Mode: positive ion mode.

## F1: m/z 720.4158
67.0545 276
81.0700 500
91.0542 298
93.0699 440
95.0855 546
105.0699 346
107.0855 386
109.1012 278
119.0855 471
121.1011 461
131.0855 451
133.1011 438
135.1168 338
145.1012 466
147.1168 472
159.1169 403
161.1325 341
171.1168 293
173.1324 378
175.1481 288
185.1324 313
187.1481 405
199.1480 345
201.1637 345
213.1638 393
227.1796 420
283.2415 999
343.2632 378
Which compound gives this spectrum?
Candidate ion formulas, none certain: C35H62NO14+ (score 0.53, explains 100%). The first would be C35H58O14 as [M+NH4]+. Assuming C35H62NO14+: fragment formulas: 343.2632 C23H35O2+, 283.2415 C21H31+, 227.1796 C17H23+, 213.1638 C16H21+, 201.1637 C15H21+, 199.1480 C15H19+, 187.1481 C14H19+, 185.1324 C14H17+, 175.1481 C13H19+, 173.1324 C13H17+, 171.1168 C13H15+, 161.1325 C12H17+, 159.1169 C12H15+, 147.1168 C11H15+, 145.1012 C11H13+, 135.1168 C10H15+, 133.1011 C10H13+, 131.0855 C10H11+, 119.0855 C9H11+, 109.1012 C8H13+, 107.0855 C8H11+, 105.0699 C8H9+, 95.0855 C7H11+, 93.0699 C7H9+, 91.0542 C7H7+, 81.0700 C6H9+, 67.0545 C5H7+. Elutes at 406 s.

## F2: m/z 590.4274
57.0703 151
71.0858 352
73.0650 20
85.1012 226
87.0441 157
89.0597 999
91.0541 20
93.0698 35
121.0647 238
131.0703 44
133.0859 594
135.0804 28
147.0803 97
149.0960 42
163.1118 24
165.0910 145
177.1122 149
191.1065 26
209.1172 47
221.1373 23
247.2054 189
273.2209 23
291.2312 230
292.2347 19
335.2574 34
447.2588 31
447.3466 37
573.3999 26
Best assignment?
[M+NH4]+ of C31H56O9; a weak lead is CCCCCCCCCc1ccc(OCCOCCOCCOCCOCCOCCOCCOCCO)cc1 or something close to it. Estimated probability 0.52. Elutes at 404 s.
Chance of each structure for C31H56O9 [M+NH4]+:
CCCCCCCCCc1ccc(OCCOCCOCCOCCOCCOCCOCCOCCO)cc1 0.30
CCCCCCC(C)(C)c1ccc(OCCOCCOCCOCCOCCOCCOCCOCCO)cc1 0.20
something else 0.50
Fragment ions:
291.2312 C19H31O2+
247.2054 C17H27O+
209.1172 C12H17O3+
165.0910 C10H13O2+
149.0960 C10H13O+
147.0803 C10H11O+
131.0703 C6H11O3+
121.0647 C8H9O+
87.0441 C4H7O2+
85.1012 C6H13+
71.0858 C5H11+
57.0703 C4H9+

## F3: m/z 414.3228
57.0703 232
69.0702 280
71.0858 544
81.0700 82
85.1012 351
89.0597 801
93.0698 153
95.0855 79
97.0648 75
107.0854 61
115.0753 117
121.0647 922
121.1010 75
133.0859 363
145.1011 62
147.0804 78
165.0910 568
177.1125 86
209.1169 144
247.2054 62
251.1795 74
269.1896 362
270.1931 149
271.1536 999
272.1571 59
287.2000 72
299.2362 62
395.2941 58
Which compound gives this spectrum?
[M+NH4]+ of C23H40O5; a weak lead is nonoxynol 4, CCCCCCCCCc1ccc(OCCOCCOCCOCCO)cc1 or something close to it. Estimated probability 0.50. Elutes at 407 s.
Chance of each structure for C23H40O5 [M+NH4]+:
CCCCCCC(C)(C)c1ccc(OCCOCCOCCOCCO)cc1 0.30
nonoxynol 4, CCCCCCCCCc1ccc(OCCOCCOCCOCCO)cc1 0.19
something else 0.51
Fragment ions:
299.2362 C21H31O+
271.1536 C14H23O5+
209.1169 C12H17O3+
165.0910 C10H13O2+
147.0804 C10H11O+
145.1011 C11H13+
121.0647 C8H9O+
115.0753 C6H11O2+
107.0854 C8H11+
97.0648 C6H9O+
95.0855 C7H11+
93.0698 C7H9+
85.1012 C6H13+
81.0700 C6H9+
71.0858 C5H11+
69.0702 C5H9+
57.0703 C4H9+

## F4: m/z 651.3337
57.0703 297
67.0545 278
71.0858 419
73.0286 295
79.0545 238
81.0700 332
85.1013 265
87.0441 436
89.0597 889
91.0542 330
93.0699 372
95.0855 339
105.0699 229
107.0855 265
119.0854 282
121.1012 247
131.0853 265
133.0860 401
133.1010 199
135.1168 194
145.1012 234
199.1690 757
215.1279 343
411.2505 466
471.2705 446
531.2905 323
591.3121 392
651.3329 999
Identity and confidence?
Neutral losses: C2H4O2 to 591.3121, C6H12O6 to 471.2705. Low-mass fragments fit 145.1012 C11H13+, 135.1168 C10H15+, 133.1010 C10H13+, 133.0860 C6H13O3+, 131.0853 C10H11+, 119.0854 C9H11+, 107.0855 C8H11+, 105.0699 C8H9+, 95.0855 C7H11+, 93.0699 C7H9+, 91.0542 C7H7+, 89.0597 C4H9O2+, 87.0441 C4H7O2+, 85.1013 C6H13+, 81.0700 C6H9+, 79.0545 C6H7+, 73.0286 C3H5O2+, 71.0858 C5H11+, 67.0545 C5H7+, 57.0703 C4H9+. Candidate ion formulas, none certain: C29H51N2O14+ (score 0.36, explains 100%). Elutes at 410 s.

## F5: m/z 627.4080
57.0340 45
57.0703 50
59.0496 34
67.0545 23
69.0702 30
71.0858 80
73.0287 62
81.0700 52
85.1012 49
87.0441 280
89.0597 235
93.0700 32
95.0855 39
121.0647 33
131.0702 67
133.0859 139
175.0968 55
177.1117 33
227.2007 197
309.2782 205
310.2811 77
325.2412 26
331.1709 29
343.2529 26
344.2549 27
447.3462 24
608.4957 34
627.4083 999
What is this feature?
[M+Na]+ of C32H60O10; a weak lead is Tween 80, CCCCCCCCC=CCCCCCCCC(=O)OCCOCC(OCCO)C1OCC(OCCO)C1OCCO or something close to it. Estimated probability 0.62. Elutes at 411 s.
Chance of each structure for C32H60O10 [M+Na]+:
Tween 80, CCCCCCCCC=CCCCCCCCC(=O)OCCOCC(OCCO)C1OCC(OCCO)C1OCCO 0.62
CCCCCCCCC=CCCCCCCCC(=O)OCCOCC(OCCO)C1OC(OCCO)CC1OCCO 0.04
something else 0.34
Fragment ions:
627.4083 C32H60NaO10+ precursor
447.3462 C26H48NaO4+
309.2782 C20H37O2+
227.2007 C14H27O2+
177.1117 C8H17O4+
175.0968 C8H15O4+
133.0859 C6H13O3+
131.0702 C6H11O3+
121.0647 C8H9O+
95.0855 C7H11+
93.0700 C7H9+
89.0597 C4H9O2+
87.0441 C4H7O2+
85.1012 C6H13+
81.0700 C6H9+
73.0287 C3H5O2+
71.0858 C5H11+
69.0702 C5H9+
67.0545 C5H7+
59.0496 C3H7O+
57.0703 C4H9+
57.0340 C3H5O+

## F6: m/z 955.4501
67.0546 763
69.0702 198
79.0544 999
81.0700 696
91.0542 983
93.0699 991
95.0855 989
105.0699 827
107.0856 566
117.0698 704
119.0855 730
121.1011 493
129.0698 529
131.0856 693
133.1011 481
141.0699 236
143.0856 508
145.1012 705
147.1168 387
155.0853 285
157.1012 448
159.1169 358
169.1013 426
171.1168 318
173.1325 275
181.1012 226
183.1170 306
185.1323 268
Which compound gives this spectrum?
Low-mass fragments fit 173.1325 C13H17+, 171.1168 C13H15+, 169.1013 C13H13+, 159.1169 C12H15+, 157.1012 C12H13+, 155.0853 C12H11+, 147.1168 C11H15+, 145.1012 C11H13+, 143.0856 C11H11+, 141.0699 C11H9+, 133.1011 C10H13+, 131.0856 C10H11+, 129.0698 C10H9+, 119.0855 C9H11+, 117.0698 C9H9+, 107.0856 C8H11+, 105.0699 C8H9+, 95.0855 C7H11+, 93.0699 C7H9+, 91.0542 C7H7+, 81.0700 C6H9+, 79.0544 C6H7+, 69.0702 C5H9+, 67.0546 C5H7+. Elutes at 405 s.

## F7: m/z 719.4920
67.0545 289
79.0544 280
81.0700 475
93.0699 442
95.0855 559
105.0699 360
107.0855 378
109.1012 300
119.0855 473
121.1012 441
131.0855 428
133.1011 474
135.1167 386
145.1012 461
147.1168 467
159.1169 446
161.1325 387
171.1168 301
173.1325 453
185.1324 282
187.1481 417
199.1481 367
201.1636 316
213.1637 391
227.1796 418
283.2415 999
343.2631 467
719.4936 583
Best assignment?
Best ion formula, uncertain: C36H72NaO12+. Another ion of the same compound would help confirm this. Estimated probability 0.68. Elutes at 407 s.
Fragment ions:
719.4936 C36H72NaO12+ precursor
343.2631 C23H35O2+
283.2415 C21H31+
227.1796 C17H23+
213.1637 C16H21+
201.1636 C15H21+
199.1481 C15H19+
187.1481 C14H19+
185.1324 C14H17+
173.1325 C13H17+
171.1168 C13H15+
161.1325 C12H17+
159.1169 C12H15+
147.1168 C11H15+
145.1012 C11H13+
135.1167 C10H15+
133.1011 C10H13+
131.0855 C10H11+
119.0855 C9H11+
109.1012 C8H13+
107.0855 C8H11+
105.0699 C8H9+
95.0855 C7H11+
93.0699 C7H9+
81.0700 C6H9+
79.0544 C6H7+
67.0545 C5H7+

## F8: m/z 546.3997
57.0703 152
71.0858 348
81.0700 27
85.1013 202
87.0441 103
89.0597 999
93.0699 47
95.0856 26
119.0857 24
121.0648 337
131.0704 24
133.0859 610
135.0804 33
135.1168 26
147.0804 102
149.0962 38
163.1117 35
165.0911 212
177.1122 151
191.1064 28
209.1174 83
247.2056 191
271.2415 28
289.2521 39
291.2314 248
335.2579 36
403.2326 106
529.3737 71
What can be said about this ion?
[M+NH4]+ of C29H52O8; a weak lead is CCCCCCCCCc1ccc(OCCOCCOCCOCCOCCOCCOCCO)cc1 or something close to it. Estimated probability 0.52. Elutes at 407 s.
Chance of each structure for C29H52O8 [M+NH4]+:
CCCCCCCCCc1ccc(OCCOCCOCCOCCOCCOCCOCCO)cc1 0.22
CCCCCCC(C)(C)c1ccc(OCCOCCOCCOCCOCCOCCOCCO)cc1 0.18
something else 0.60
Fragment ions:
529.3737 C29H53O8+ loss of NH3
403.2326 C20H35O8+
291.2314 C19H31O2+
247.2056 C17H27O+
209.1174 C12H17O3+
165.0911 C10H13O2+
147.0804 C10H11O+
121.0648 C8H9O+
93.0699 C7H9+
87.0441 C4H7O2+
85.1013 C6H13+
71.0858 C5H11+
57.0703 C4H9+

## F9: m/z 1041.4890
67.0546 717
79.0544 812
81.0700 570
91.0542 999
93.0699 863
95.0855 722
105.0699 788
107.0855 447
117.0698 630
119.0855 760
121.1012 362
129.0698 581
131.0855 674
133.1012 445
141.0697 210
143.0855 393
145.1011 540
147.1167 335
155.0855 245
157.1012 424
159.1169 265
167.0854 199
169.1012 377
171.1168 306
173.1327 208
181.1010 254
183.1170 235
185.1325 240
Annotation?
Low-mass fragments fit 173.1327 C13H17+, 171.1168 C13H15+, 169.1012 C13H13+, 159.1169 C12H15+, 157.1012 C12H13+, 155.0855 C12H11+, 147.1167 C11H15+, 145.1011 C11H13+, 143.0855 C11H11+, 141.0697 C11H9+, 133.1012 C10H13+, 131.0855 C10H11+, 129.0698 C10H9+, 119.0855 C9H11+, 117.0698 C9H9+, 107.0855 C8H11+, 105.0699 C8H9+, 95.0855 C7H11+, 93.0699 C7H9+, 91.0542 C7H7+, 81.0700 C6H9+, 79.0544 C6H7+, 67.0546 C5H7+. Elutes at 410 s.

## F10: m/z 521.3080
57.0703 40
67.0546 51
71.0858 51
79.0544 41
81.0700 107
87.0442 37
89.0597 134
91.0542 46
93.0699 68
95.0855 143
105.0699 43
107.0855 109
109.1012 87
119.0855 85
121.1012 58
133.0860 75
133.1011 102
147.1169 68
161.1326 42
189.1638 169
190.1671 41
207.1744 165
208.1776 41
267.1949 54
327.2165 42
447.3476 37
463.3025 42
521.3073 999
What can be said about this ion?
Best ion formula, uncertain: C27H46NaO8+. Another ion of the same compound would help confirm this. Estimated probability 0.70. Elutes at 409 s.
Fragment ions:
521.3073 C27H46NaO8+ precursor
463.3025 C25H44NaO6+ loss of C2H2O2
327.2165 C18H31O5+
267.1949 C16H27O3+
207.1744 C14H23O+
189.1638 C14H21+
161.1326 C12H17+
147.1169 C11H15+
133.1011 C10H13+
119.0855 C9H11+
109.1012 C8H13+
107.0855 C8H11+
105.0699 C8H9+
95.0855 C7H11+
93.0699 C7H9+
91.0542 C7H7+
87.0442 C4H7O2+
81.0700 C6H9+
79.0544 C6H7+
71.0858 C5H11+
67.0546 C5H7+
57.0703 C4H9+

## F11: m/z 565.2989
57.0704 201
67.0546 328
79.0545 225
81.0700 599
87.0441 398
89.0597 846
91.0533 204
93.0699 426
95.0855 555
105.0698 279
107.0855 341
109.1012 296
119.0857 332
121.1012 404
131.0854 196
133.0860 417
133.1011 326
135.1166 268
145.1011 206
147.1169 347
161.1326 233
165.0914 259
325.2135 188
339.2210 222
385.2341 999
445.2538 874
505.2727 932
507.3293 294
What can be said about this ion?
Neutral losses: C6H12O6 to 385.2341. Low-mass fragments fit 161.1326 C12H17+, 147.1169 C11H15+, 145.1011 C11H13+, 135.1166 C10H15+, 133.1011 C10H13+, 133.0860 C6H13O3+, 131.0854 C10H11+, 119.0857 C9H11+, 109.1012 C8H13+, 107.0855 C8H11+, 105.0698 C8H9+, 95.0855 C7H11+, 93.0699 C7H9+, 91.0533 C7H7+, 89.0597 C4H9O2+, 87.0441 C4H7O2+, 81.0700 C6H9+, 79.0545 C6H7+, 67.0546 C5H7+, 57.0704 C4H9+. Elutes at 411 s.

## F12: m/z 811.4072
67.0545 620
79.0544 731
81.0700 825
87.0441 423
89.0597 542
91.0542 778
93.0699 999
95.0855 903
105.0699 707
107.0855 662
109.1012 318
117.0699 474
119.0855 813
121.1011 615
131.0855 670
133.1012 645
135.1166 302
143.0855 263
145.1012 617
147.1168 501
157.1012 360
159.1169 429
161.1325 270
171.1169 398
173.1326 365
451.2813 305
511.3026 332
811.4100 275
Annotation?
Ion C39H64NaO16+, likely [M+Na]+ of C39H64O16; structure open. Another ion of the same compound would help confirm this. Estimated probability 0.74. Elutes at 411 s.
Fragment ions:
811.4100 C39H64NaO16+ precursor
511.3026 C29H44NaO6+
451.2813 C27H40NaO4+
173.1326 C13H17+
171.1169 C13H15+
161.1325 C12H17+
159.1169 C12H15+
157.1012 C12H13+
147.1168 C11H15+
145.1012 C11H13+
143.0855 C11H11+
135.1166 C10H15+
133.1012 C10H13+
131.0855 C10H11+
119.0855 C9H11+
117.0699 C9H9+
109.1012 C8H13+
107.0855 C8H11+
105.0699 C8H9+
95.0855 C7H11+
93.0699 C7H9+
91.0542 C7H7+
89.0597 C4H9O2+
87.0441 C4H7O2+
81.0700 C6H9+
79.0544 C6H7+
67.0545 C5H7+

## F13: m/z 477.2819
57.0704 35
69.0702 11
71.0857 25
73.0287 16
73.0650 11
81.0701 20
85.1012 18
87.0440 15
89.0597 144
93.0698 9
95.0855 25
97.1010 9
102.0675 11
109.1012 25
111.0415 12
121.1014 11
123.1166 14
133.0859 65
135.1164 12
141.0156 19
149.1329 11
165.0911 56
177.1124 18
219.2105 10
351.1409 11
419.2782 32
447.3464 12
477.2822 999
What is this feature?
Best ion formula, uncertain: C25H42NaO7+. Estimated probability 0.77. Elutes at 408 s.
Fragment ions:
477.2822 C25H42NaO7+ precursor
351.1409 C16H24NaO7+
219.2105 C16H27+
165.0911 C10H13O2+
149.1329 C11H17+
141.0156 C4H6NaO4+
135.1164 C10H15+
123.1166 C9H15+
111.0415 C4H8NaO2+
109.1012 C8H13+
97.1010 C7H13+
95.0855 C7H11+
93.0698 C7H9+
87.0440 C4H7O2+
85.1012 C6H13+
81.0701 C6H9+
73.0650 C4H9O+
73.0287 C3H5O2+
71.0857 C5H11+
69.0702 C5H9+
57.0704 C4H9+

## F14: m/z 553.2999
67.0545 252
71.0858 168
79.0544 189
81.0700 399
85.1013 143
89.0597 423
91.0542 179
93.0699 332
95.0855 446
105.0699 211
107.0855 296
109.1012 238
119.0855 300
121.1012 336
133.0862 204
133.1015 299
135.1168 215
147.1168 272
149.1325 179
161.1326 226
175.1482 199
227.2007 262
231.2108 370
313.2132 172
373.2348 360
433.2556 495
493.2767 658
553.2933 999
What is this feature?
Low-mass fragments fit 161.1326 C12H17+, 149.1325 C11H17+, 147.1168 C11H15+, 135.1168 C10H15+, 133.1015 C10H13+, 133.0862 C6H13O3+, 119.0855 C9H11+, 109.1012 C8H13+, 107.0855 C8H11+, 105.0699 C8H9+, 95.0855 C7H11+, 93.0699 C7H9+, 91.0542 C7H7+, 89.0597 C4H9O2+, 85.1013 C6H13+, 81.0700 C6H9+, 79.0544 C6H7+, 71.0858 C5H11+, 67.0545 C5H7+. Elutes at 404 s.

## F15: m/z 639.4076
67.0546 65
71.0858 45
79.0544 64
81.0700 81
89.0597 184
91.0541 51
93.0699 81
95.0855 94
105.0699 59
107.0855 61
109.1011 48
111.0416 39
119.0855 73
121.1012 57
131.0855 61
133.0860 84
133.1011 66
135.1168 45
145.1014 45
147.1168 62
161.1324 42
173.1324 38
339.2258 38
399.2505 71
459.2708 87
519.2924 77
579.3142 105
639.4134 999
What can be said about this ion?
Best ion formula, uncertain: C35H59O10+. A better scan would help confirm this. Estimated probability 0.71. Elutes at 404 s.
Fragment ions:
639.4134 C35H59O10+ precursor
173.1324 C13H17+
161.1324 C12H17+
147.1168 C11H15+
145.1014 C11H13+
135.1168 C10H15+
133.1011 C10H13+
131.0855 C10H11+
119.0855 C9H11+
109.1011 C8H13+
107.0855 C8H11+
105.0699 C8H9+
95.0855 C7H11+
93.0699 C7H9+
91.0541 C7H7+
81.0700 C6H9+
79.0544 C6H7+
71.0858 C5H11+
67.0546 C5H7+

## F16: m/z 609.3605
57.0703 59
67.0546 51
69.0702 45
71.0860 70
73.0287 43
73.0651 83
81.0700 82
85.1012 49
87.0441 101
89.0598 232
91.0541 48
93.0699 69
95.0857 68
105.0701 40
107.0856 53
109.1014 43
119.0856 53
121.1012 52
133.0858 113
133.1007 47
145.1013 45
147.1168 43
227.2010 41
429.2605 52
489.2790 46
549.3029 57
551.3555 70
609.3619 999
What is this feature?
Ion C31H54NaO10+, likely [M+Na]+ of C31H54O10; structure open. A better scan would help confirm this. Estimated probability 0.87. Elutes at 407 s.
Chance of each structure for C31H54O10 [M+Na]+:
CCCCCCCCCc1ccc(OCCOCCOCCOCCOCCOCCOCCOCC(=O)O)cc1 0.21
something else 0.79
Fragment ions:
609.3619 C31H54NaO10+ precursor
549.3029 C28H46NaO9+ loss of C3H8O
429.2605 C24H38NaO5+
227.2010 C14H27O2+
147.1168 C11H15+
145.1013 C11H13+
133.1007 C10H13+
133.0858 C6H13O3+
119.0856 C9H11+
109.1014 C8H13+
107.0856 C8H11+
105.0701 C8H9+
95.0857 C7H11+
93.0699 C7H9+
91.0541 C7H7+
89.0598 C4H9O2+
87.0441 C4H7O2+
85.1012 C6H13+
81.0700 C6H9+
73.0651 C4H9O+
73.0287 C3H5O2+
71.0860 C5H11+
69.0702 C5H9+
67.0546 C5H7+
57.0703 C4H9+

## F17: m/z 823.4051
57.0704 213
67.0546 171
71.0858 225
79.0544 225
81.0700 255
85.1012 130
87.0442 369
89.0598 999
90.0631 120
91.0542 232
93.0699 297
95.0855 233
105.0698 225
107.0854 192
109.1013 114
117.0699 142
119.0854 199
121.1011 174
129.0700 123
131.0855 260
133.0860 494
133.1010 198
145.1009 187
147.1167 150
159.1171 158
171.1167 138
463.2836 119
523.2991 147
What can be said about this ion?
Low-mass fragments fit 171.1167 C13H15+, 159.1171 C12H15+, 147.1167 C11H15+, 145.1009 C11H13+, 133.1010 C10H13+, 133.0860 C6H13O3+, 131.0855 C10H11+, 129.0700 C10H9+, 119.0854 C9H11+, 117.0699 C9H9+, 109.1013 C8H13+, 107.0854 C8H11+, 105.0698 C8H9+, 95.0855 C7H11+, 93.0699 C7H9+, 91.0542 C7H7+, 89.0598 C4H9O2+, 87.0442 C4H7O2+, 85.1012 C6H13+, 81.0700 C6H9+, 79.0544 C6H7+, 71.0858 C5H11+, 67.0546 C5H7+, 57.0704 C4H9+. Elutes at 410 s.

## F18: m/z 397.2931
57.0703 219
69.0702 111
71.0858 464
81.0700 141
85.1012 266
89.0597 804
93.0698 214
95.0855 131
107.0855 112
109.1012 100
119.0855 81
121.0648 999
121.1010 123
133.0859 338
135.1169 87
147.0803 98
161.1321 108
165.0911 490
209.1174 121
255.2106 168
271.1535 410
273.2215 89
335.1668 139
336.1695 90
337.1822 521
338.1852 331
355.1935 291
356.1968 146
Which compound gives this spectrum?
Ion C23H41O5+, likely [M+H]+ of C23H40O5; structure open. Estimated probability 0.78. Elutes at 410 s.
Chance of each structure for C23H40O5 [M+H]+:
nonoxynol 4, CCCCCCCCCc1ccc(OCCOCCOCCOCCO)cc1 0.17
2-[2-[2-(2-nonoxyethoxy)ethoxy]ethoxy]ethoxybenzene, CCCCCCCCCOCCOCCOCCOCCOc1ccccc1 0.10
CCCCCCC(C)(C)c1ccc(OCCOCCOCCOCCO)cc1 0.04
something else 0.69
Fragment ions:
271.1535 C14H23O5+
209.1174 C12H17O3+
165.0911 C10H13O2+
161.1321 C12H17+
147.0803 C10H11O+
135.1169 C10H15+
121.0648 C8H9O+
119.0855 C9H11+
109.1012 C8H13+
107.0855 C8H11+
95.0855 C7H11+
93.0698 C7H9+
85.1012 C6H13+
81.0700 C6H9+
71.0858 C5H11+
69.0702 C5H9+
57.0703 C4H9+

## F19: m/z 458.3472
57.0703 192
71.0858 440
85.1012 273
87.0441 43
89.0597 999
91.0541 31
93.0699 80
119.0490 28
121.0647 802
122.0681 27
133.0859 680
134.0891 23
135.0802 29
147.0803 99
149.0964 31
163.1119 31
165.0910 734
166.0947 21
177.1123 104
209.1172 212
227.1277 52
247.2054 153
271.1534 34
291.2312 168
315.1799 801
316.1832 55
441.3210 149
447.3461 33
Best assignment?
[M+NH4]+ of C25H44O6; a weak lead is CCCCCCCCCc1ccc(OCCOCCOCCOCCOCCO)cc1 or something close to it. Estimated probability 0.51. Elutes at 408 s.
Chance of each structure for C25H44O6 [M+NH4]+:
CCCCCCC(C)(C)c1ccc(OCCOCCOCCOCCOCCO)cc1 0.28
CCCCCCCCCc1ccc(OCCOCCOCCOCCOCCO)cc1 0.14
something else 0.58
Fragment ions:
441.3210 C25H45O6+ loss of NH3
315.1799 C16H27O6+
247.2054 C17H27O+
227.1277 C12H19O4+
209.1172 C12H17O3+
165.0910 C10H13O2+
147.0803 C10H11O+
121.0647 C8H9O+
93.0699 C7H9+
87.0441 C4H7O2+
85.1012 C6H13+
71.0858 C5H11+
57.0703 C4H9+

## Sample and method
Organism or sample type: Homo sapiens
Instrument: Q Exactive
Study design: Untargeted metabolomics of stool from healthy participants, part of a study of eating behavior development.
Clinical group: healthy
Method: C18 RP-UHPLC, Q Exactive, positive mode
Extract: ethanol-water (9:1)
Material: stool
Study: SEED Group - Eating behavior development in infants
Keywords: Metabolomics
Accession: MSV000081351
